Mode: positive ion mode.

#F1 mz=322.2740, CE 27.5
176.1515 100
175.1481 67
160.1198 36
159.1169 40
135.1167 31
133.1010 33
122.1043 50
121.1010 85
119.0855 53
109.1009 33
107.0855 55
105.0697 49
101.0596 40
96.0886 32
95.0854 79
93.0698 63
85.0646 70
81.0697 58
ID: The ion is C20H36NO2+. Estimated probability 1.00.
Possible structures (probability): 8% mestanolone, CC12CCC(=O)CC1CCC1C2CCC2(C)C1CCC2(C)O as [M+NH4]+; 8% rosiptor, C=C1CCC2C(CN)C(C3(C)CCC(O)CC3CO)CCC12C as [M+H]+; 84% none of these
Peaks: 175.1481 C13H19+ (loss of C7H17NO2); 159.1169 C12H15+ (loss of C8H21NO2); 135.1167 C10H15+ (loss of C10H21NO2); 133.1010 C10H13+ (loss of C10H23NO2); 119.0855 C9H11+; 109.1009 C8H13+; 107.0855 C8H11+; 105.0697 C8H9+; 101.0596 C5H9O2+; 95.0854 C7H11+; 93.0698 C7H9+; 85.0646 C5H9O+; 81.0697 C6H9+

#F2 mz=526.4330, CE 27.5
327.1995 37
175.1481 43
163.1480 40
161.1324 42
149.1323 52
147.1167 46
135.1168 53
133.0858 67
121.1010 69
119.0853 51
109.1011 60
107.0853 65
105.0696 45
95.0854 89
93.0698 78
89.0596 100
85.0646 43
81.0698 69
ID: Small ions: 163.1480 C12H19+, 161.1324 C12H17+, 149.1323 C11H17+, 147.1167 C11H15+, 135.1168 C10H15+, 133.0858 C6H13O3+, 119.0853 C9H11+, 109.1011 C8H13+, 107.0853 C8H11+, 105.0696 C8H9+, 95.0854 C7H11+, 93.0698 C7H9+, 89.0596 C4H9O2+, 85.0646 C5H9O+, 81.0698 C6H9+. Often a marker: 133.0858 (polyethylene glycol unit), 89.0596 (polyethylene glycol unit); isomers are possible.

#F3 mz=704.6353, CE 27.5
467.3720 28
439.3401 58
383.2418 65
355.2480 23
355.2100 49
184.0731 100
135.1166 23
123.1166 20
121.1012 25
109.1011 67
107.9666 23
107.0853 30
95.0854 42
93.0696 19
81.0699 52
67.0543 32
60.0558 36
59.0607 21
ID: Small ions: 135.1166 C10H15+, 109.1011 C8H13+, 107.0853 C8H11+, 95.0854 C7H11+, 93.0696 C7H9+, 81.0699 C6H9+, 67.0543 C5H7+, 59.0607 C2H7N2+.

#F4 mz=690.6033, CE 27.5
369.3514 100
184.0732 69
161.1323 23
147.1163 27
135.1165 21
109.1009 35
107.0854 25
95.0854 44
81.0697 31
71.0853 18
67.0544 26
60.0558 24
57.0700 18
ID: Small ions: 161.1323 C12H17+, 147.1163 C11H15+, 135.1165 C10H15+, 109.1009 C8H13+, 107.0854 C8H11+, 95.0854 C7H11+, 81.0697 C6H9+, 71.0853 C5H11+, 67.0544 C5H7+, 57.0700 C4H9+.

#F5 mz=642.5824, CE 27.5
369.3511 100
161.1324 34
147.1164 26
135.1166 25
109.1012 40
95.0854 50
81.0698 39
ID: [M+NH4]+ of C42H72O3; a weak lead is CCCCCCCCC=CCCCCCCCC(=O)OC1CCC2(C)C(=CCC3C2CCC2(C)C(C(C)CCCO)CCC32)C1 or something close to it. Likely class: Steroids and steroid derivatives. Estimated probability 0.51.
Peaks: 369.3511 C27H45+; 161.1324 C12H17+; 147.1164 C11H15+; 135.1166 C10H15+; 109.1012 C8H13+; 95.0854 C7H11+; 81.0698 C6H9+

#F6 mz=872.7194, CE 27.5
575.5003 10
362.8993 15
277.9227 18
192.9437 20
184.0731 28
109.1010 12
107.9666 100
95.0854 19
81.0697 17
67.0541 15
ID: Small ions: 109.1010 C8H13+, 95.0854 C7H11+, 81.0697 C6H9+, 67.0541 C5H7+.

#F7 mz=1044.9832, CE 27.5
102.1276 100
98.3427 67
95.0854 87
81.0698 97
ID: Tentative composition C67H128NO6+. What was isolated is the M+2 isotope of that ion. Estimated probability 0.57.

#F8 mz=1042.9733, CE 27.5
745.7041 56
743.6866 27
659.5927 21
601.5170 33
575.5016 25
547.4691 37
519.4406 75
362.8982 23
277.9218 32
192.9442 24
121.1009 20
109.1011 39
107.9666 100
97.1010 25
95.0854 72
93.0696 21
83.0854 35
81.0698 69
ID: The ion is C67H128NO6+. Likely class: Glycerolipids. Estimated probability 0.94.
Peaks: 745.7041 C49H93O4+; 601.5170 C39H69O4+; 575.5016 C37H67O4+; 519.4406 C33H59O4+; 109.1011 C8H13+; 97.1010 C7H13+; 95.0854 C7H11+; 93.0696 C7H9+; 83.0854 C6H11+; 81.0698 C6H9+

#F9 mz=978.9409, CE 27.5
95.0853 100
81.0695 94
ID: Tentative composition C62H124NO6+.
Peaks: 95.0853 C7H11+; 81.0695 C6H9+

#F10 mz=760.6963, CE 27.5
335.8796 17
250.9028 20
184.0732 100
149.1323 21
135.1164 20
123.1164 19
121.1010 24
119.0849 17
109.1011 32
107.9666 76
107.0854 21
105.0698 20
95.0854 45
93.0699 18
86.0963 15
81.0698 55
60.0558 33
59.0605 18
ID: Small ions: 149.1323 C11H17+, 135.1164 C10H15+, 119.0849 C9H11+, 109.1011 C8H13+, 107.0854 C8H11+, 105.0698 C8H9+, 95.0854 C7H11+, 93.0699 C7H9+, 86.0963 C5H12N+, 81.0698 C6H9+, 59.0605 C2H7N2+.

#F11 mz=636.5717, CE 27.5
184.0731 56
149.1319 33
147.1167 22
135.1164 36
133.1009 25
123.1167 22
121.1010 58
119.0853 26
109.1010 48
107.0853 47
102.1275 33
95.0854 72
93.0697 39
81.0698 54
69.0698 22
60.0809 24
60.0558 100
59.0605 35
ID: Small ions: 149.1319 C11H17+, 147.1167 C11H15+, 135.1164 C10H15+, 133.1009 C10H13+, 119.0853 C9H11+, 109.1010 C8H13+, 107.0853 C8H11+, 102.1275 C6H16N+, 95.0854 C7H11+, 93.0697 C7H9+, 81.0698 C6H9+, 69.0698 C5H9+, 60.0809 C3H10N+, 59.0605 C2H7N2+.

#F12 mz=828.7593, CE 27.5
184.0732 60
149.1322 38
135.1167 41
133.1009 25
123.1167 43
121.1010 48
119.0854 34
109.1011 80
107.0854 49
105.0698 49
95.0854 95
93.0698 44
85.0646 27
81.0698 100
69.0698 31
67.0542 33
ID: Small ions: 149.1322 C11H17+, 135.1167 C10H15+, 133.1009 C10H13+, 119.0854 C9H11+, 109.1011 C8H13+, 107.0854 C8H11+, 105.0698 C8H9+, 95.0854 C7H11+, 93.0698 C7H9+, 85.0646 C5H9O+, 81.0698 C6H9+, 69.0698 C5H9+, 67.0542 C5H7+.

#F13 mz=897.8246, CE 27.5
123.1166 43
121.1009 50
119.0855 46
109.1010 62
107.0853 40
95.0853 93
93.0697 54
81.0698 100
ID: Tentative composition C59H109O5+.
Peaks: 119.0855 C9H11+; 109.1010 C8H13+; 107.0853 C8H11+; 95.0853 C7H11+; 93.0697 C7H9+; 81.0698 C6H9+

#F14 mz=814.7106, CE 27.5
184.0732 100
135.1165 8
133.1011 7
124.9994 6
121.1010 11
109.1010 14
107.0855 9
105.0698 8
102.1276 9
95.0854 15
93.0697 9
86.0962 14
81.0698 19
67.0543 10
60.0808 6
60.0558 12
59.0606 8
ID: Small ions: 135.1165 C10H15+, 133.1011 C10H13+, 109.1010 C8H13+, 107.0855 C8H11+, 105.0698 C8H9+, 102.1276 C6H16N+, 95.0854 C7H11+, 93.0697 C7H9+, 86.0962 C5H12N+, 81.0698 C6H9+, 67.0543 C5H7+, 60.0808 C3H10N+, 59.0606 C2H7N2+.

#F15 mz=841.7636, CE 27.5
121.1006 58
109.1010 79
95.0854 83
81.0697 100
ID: Tentative composition C55H101O5+.
Peaks: 109.1010 C8H13+; 95.0854 C7H11+; 81.0697 C6H9+

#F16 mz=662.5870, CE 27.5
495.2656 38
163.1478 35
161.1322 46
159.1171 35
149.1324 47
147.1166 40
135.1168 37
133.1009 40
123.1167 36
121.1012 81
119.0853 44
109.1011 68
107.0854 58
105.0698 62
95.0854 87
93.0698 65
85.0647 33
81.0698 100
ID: Tentative composition C45H76NO2+. Estimated probability 0.59.
Peaks: 163.1478 C12H19+; 161.1322 C12H17+; 159.1171 C12H15+; 149.1324 C11H17+; 147.1166 C11H15+; 135.1168 C10H15+; 133.1009 C10H13+; 119.0853 C9H11+; 109.1011 C8H13+; 107.0854 C8H11+; 105.0698 C8H9+; 95.0854 C7H11+; 93.0698 C7H9+; 85.0647 C5H9O+; 81.0698 C6H9+

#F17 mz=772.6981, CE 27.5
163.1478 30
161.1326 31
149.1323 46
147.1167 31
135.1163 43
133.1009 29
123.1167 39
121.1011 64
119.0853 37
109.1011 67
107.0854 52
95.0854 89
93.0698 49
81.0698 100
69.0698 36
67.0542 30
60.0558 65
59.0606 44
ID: C53H90NO2+; most likely C53H86O2 as [M+NH4]+. No structure assigned. Estimated probability 0.88.
Peaks: 163.1478 C12H19+; 161.1326 C12H17+; 149.1323 C11H17+; 147.1167 C11H15+; 135.1163 C10H15+; 133.1009 C10H13+; 119.0853 C9H11+; 109.1011 C8H13+; 107.0854 C8H11+; 95.0854 C7H11+; 93.0698 C7H9+; 81.0698 C6H9+; 69.0698 C5H9+; 67.0542 C5H7+

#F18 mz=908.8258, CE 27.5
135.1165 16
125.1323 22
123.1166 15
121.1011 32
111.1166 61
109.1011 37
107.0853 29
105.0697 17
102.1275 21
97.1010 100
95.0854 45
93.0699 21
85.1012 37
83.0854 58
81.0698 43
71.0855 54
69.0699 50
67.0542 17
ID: Small ions: 135.1165 C10H15+, 125.1323 C9H17+, 111.1166 C8H15+, 109.1011 C8H13+, 107.0853 C8H11+, 105.0697 C8H9+, 102.1275 C6H16N+, 97.1010 C7H13+, 95.0854 C7H11+, 93.0699 C7H9+, 85.1012 C6H13+, 83.0854 C6H11+, 81.0698 C6H9+, 71.0855 C5H11+, 69.0699 C5H9+, 67.0542 C5H7+.

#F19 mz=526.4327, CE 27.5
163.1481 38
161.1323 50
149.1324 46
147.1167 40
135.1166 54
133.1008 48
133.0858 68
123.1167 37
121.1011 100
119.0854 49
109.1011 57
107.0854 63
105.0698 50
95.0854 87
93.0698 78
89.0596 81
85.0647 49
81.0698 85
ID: Small ions: 163.1481 C12H19+, 161.1323 C12H17+, 149.1324 C11H17+, 147.1167 C11H15+, 135.1166 C10H15+, 133.1008 C10H13+, 133.0858 C6H13O3+, 119.0854 C9H11+, 109.1011 C8H13+, 107.0854 C8H11+, 105.0698 C8H9+, 95.0854 C7H11+, 93.0698 C7H9+, 89.0596 C4H9O2+, 85.0647 C5H9O+, 81.0698 C6H9+. Often a marker: 133.0858 (polyethylene glycol unit), 89.0596 (polyethylene glycol unit); isomers are possible.

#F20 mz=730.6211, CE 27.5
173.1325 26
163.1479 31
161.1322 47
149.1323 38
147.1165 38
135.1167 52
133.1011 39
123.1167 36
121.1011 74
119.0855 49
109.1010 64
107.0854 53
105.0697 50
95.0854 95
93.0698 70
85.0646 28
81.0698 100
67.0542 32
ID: Small ions: 173.1325 C13H17+, 163.1479 C12H19+, 161.1322 C12H17+, 149.1323 C11H17+, 147.1165 C11H15+, 135.1167 C10H15+, 133.1011 C10H13+, 119.0855 C9H11+, 109.1010 C8H13+, 107.0854 C8H11+, 105.0697 C8H9+, 95.0854 C7H11+, 93.0698 C7H9+, 85.0646 C5H9O+, 81.0698 C6H9+, 67.0542 C5H7+.

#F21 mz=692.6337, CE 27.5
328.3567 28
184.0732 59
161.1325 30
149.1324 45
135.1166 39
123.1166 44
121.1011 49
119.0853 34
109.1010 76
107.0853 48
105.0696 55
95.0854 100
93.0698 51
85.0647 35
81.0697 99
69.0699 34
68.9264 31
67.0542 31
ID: Formula candidates: C47H82NO2+ 0.87. If right, neutral C47H78O2, [M+NH4]+. If C47H82NO2+: assigned ions: 328.3567 C21H46NO+, 161.1325 C12H17+, 149.1324 C11H17+, 135.1166 C10H15+, 119.0853 C9H11+, 109.1010 C8H13+, 107.0853 C8H11+, 105.0696 C8H9+, 95.0854 C7H11+, 93.0698 C7H9+, 85.0647 C5H9O+, 81.0697 C6H9+, 69.0699 C5H9+, 67.0542 C5H7+.

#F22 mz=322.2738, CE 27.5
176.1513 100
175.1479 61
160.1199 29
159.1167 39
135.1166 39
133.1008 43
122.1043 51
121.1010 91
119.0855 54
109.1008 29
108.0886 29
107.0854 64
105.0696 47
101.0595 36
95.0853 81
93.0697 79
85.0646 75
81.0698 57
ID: The ion is C20H36NO2+. Estimated probability 1.00.
Possible structures (probability): 8% mestanolone, CC12CCC(=O)CC1CCC1C2CCC2(C)C1CCC2(C)O as [M+NH4]+; 8% rosiptor, C=C1CCC2C(CN)C(C3(C)CCC(O)CC3CO)CCC12C as [M+H]+; 84% none of these
Peaks: 175.1479 C13H19+ (loss of C7H17NO2); 159.1167 C12H15+ (loss of C8H21NO2); 135.1166 C10H15+ (loss of C10H21NO2); 133.1008 C10H13+ (loss of C10H23NO2); 119.0855 C9H11+; 109.1008 C8H13+; 107.0854 C8H11+; 105.0696 C8H9+; 101.0595 C5H9O2+; 95.0853 C7H11+; 93.0697 C7H9+; 85.0646 C5H9O+; 81.0698 C6H9+

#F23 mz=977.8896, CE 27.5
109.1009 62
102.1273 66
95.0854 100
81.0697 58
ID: Tentative composition C65H117O5+. Estimated probability 0.53.
Peaks: 109.1009 C8H13+; 95.0854 C7H11+; 81.0697 C6H9+

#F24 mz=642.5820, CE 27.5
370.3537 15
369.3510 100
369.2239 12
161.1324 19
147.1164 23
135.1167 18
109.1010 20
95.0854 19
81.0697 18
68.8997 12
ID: [M+NH4]+ of C42H72O3; a weak lead is CCCCCCCCC=CCCCCCCCC(=O)OC1CCC2(C)C(=CCC3C2CCC2(C)C(C(C)CCCO)CCC32)C1 or something close to it. Likely class: Steroids and steroid derivatives. Estimated probability 0.51.
Peaks: 369.3510 C27H45+; 161.1324 C12H17+; 147.1164 C11H15+; 135.1167 C10H15+; 109.1010 C8H13+; 95.0854 C7H11+; 81.0697 C6H9+

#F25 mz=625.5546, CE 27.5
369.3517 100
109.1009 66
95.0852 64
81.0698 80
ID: C42H73O3+; most likely C42H72O3 as [M+H]+. No structure assigned. Likely class: Steroids and steroid derivatives. Estimated probability 0.74.
Peaks: 369.3517 C27H45+; 109.1009 C8H13+; 95.0852 C7H11+; 81.0698 C6H9+
